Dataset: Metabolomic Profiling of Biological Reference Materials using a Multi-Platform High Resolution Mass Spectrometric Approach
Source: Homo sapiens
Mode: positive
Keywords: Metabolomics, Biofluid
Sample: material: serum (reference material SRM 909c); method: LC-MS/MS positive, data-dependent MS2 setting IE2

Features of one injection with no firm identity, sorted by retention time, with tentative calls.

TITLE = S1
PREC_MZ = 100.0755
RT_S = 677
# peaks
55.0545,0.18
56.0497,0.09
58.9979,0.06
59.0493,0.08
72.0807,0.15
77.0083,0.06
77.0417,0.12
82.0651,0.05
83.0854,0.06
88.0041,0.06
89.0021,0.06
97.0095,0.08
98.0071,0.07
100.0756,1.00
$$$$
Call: Ion formula C5H10NO+; adduct and structure open.

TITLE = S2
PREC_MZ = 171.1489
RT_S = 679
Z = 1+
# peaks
55.0545,0.03 [C4H7+]
72.0444,0.25 [C3H6NO+ loss of C6H13N]
83.0853,0.07 [C6H11+ loss of C3H8N2O]
89.0708,0.56 [C3H9N2O+ loss of C6H10]
91.0541,0.04 [C7H7+ loss of C2H12N2O]
92.0574,0.18
97.0077,0.02
146.9603,0.02
148.0181,0.02
171.1490,1.00 [C9H19N2O+ (precursor)]
$$$$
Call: Likely formula C9H18N2O ([M+H]+, ion C9H19N2O+).
Possible structures for C9H18N2O [M+H]+ (probability): 3-Cyclohexyl-1,1-dimethylurea, CN(C)C(=O)NC1CCCCC1 27% | other 73%

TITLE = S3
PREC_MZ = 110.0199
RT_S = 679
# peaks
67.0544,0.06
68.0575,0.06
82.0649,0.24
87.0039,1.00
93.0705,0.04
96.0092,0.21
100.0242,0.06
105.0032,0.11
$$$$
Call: Reads as magnesium adduct ion (MgC2H4N3O+). A better scan would help confirm this.

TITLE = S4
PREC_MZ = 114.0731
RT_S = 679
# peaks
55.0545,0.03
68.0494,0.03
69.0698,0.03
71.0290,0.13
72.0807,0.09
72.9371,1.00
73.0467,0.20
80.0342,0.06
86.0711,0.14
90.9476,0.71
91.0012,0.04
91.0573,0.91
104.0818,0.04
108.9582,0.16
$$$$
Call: No formula scored well. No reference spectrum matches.

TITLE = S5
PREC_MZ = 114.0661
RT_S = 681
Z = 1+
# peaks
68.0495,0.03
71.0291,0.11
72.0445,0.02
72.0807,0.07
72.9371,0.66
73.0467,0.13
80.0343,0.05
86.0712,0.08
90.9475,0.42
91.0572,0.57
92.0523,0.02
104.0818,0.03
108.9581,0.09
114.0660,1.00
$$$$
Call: Ion formula probably C4H8N3O+. The call may need more than this one scan. Much of the strong signal is not assigned to this ion.

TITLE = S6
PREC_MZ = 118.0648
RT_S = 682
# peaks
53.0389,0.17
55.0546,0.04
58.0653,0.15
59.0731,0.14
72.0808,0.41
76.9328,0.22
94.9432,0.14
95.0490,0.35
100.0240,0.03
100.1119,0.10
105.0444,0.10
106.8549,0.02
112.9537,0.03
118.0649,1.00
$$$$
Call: Ion formula C8H8N+; adduct and structure open.

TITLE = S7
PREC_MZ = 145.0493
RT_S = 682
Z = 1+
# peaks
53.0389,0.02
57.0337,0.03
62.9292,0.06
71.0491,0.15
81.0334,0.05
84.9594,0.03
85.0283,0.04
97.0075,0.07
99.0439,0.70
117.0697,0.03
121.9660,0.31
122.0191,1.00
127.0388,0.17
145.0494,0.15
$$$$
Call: Ion formula C6H9O4+; adduct and structure open. Much of the strong signal is not assigned to this ion.

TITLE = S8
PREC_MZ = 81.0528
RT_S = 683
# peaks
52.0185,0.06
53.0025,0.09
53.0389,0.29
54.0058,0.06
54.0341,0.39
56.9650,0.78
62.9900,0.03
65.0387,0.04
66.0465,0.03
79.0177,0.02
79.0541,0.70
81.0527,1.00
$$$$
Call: No formula scored well. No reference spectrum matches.
